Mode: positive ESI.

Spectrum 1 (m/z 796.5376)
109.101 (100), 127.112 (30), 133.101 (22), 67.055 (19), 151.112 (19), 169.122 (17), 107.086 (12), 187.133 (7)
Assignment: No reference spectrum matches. No confident formula. By mass alone: 151.112 C10H15O+, 133.101 C10H13+, 127.112 C8H15O+, 109.101 C8H13+, 107.086 C8H11+, 67.055 C5H7+. RT 9.5 min.

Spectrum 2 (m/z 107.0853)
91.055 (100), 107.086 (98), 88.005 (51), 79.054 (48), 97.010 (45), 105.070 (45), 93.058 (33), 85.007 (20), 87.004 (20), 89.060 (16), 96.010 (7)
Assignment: Composition C8H11+; not identified further. RT 14.5 min.

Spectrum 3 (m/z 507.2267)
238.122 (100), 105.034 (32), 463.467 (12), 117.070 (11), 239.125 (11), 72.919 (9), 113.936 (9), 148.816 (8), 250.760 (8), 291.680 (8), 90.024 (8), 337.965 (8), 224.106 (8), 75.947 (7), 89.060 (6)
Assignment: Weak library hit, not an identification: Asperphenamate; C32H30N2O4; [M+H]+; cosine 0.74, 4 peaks. No confident formula. By mass alone: 117.070 C9H9+, 89.060 C4H9O2+. RT 9.8 min.

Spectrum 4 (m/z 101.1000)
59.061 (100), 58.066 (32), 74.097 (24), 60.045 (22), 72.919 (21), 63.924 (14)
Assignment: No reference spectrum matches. No confident formula. RT 12.1 min.

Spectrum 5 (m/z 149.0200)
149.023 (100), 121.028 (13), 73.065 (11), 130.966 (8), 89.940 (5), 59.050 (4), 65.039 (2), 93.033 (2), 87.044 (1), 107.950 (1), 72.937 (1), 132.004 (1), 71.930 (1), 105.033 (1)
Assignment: Composition C8H5O3+; not identified further. RT 15.0 min.

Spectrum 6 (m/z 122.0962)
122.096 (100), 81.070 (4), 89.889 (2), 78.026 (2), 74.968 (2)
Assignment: Composition C8H12N+; not identified further. RT 11.2 min.

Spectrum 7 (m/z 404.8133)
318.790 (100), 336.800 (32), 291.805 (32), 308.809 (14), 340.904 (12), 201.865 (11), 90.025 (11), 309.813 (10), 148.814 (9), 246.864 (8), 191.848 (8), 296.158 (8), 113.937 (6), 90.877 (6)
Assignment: Likely inorganic or metal-containing ion. RT 14.9 min.

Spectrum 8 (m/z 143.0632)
143.063 (100, C6H11N2S+ (precursor)), 69.045 (42, C3H5N2+), 75.027 (23, C3H7S+), 93.037 (3), 97.102 (3), 139.846 (3), 80.890 (3), 126.045 (2)
Assignment: Ion C6H11N2S+, likely [M+H]+ of C6H10N2S; structure open. This scan alone may not settle the call. RT 11.9 min.

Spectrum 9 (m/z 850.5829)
109.101 (100, C8H13+), 133.101 (31, C10H13+), 127.111 (28, C8H15O+), 67.055 (25, C5H7+), 151.111 (23, C10H15O+), 169.122 (19, C10H17O2+)
Assignment: Ion C44H84NO14+, likely [M+NH4]+ of C44H80O14; structure open. RT 11.3 min.
Candidates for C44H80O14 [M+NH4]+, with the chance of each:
- CCCCCC(O)CC(O)CC(=O)OC(CCCCC)CC(O)CC(=O)OC(CCCCC)CC(O)CC(=O)OC(CCCCC)CC(CC(=O)OCC)OC(C)=O (in silico), p=0.15
- none of these, p=0.85

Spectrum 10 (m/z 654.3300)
581.241 (100, C29H43O8P2+), 525.182 (31, C25H35O8P2+), 637.305 (16, C33H51O8P2+), 582.242 (8), 113.937 (6), 506.046 (6), 291.692 (6), 107.930 (5), 223.877 (5)
Assignment: Ion formula probably C33H54NO8P2+. RT 11.3 min.
Candidates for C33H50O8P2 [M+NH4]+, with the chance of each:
- CC(C)(C)c1ccc(OP2(=O)OCC3(CO2)COP(=O)(Oc2ccc(C(C)(C)C)cc2C(C)(C)C)OC3)c(C(C)(C)C)c1, p=0.33
- none of these, p=0.67

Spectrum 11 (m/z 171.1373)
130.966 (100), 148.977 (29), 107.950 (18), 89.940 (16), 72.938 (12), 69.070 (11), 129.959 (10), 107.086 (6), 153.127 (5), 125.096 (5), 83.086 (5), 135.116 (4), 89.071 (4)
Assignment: Composition C10H19O2+; not identified further. Some main peaks are unassigned, so the spectrum may be mixed. RT 14.8 min.

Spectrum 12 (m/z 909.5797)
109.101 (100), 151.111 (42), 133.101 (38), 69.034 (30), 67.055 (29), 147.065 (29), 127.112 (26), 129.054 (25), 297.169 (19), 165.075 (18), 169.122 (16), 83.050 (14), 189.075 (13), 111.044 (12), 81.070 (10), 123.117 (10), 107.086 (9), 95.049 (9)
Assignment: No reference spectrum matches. No confident formula. By mass alone: 133.101 C10H13+, 127.112 C8H15O+, 123.117 C9H15+, 111.044 C6H7O2+, 109.101 C8H13+, 107.086 C8H11+, 95.049 C6H7O+, 83.050 C5H7O+, 81.070 C6H9+, 69.034 C4H5O+, 67.055 C5H7+. RT 9.5 min.

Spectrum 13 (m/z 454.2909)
339.288 (100), 155.010 (27, C3H8O5P+), 95.086 (18, C7H11+), 81.070 (15, C6H9+), 83.086 (15, C6H11+), 340.293 (14), 69.071 (13, C5H9+), 98.984 (12, H4O4P+), 313.272 (11, C19H37O3+), 135.117 (11, C10H15+), 121.101 (11, C9H13+), 67.055 (10, C5H7+), 265.252 (6, C18H33O+), 311.259 (6, C19H35O3+), 97.101 (5, C7H13+), 247.242 (5, C18H31+), 149.133 (4, C11H17+)
Assignment: Composition C21H45NO7P+; not identified further. Likely class: Glycerophospholipids. RT 9.5 min.

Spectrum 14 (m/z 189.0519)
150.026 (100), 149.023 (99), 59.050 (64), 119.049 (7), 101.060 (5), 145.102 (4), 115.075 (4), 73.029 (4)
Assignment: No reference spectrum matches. No confident formula. By mass alone: 101.060 C5H9O2+, 59.050 C3H7O+. RT 9.7 min.

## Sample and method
Organisms in the study include: Bacteria, Fungi
Acquired on: Q Exactive Plus
Setting: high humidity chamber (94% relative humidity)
Material: building material coupon swab
Study: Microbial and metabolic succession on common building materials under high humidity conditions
Tags: metabolomics, built environment
Repository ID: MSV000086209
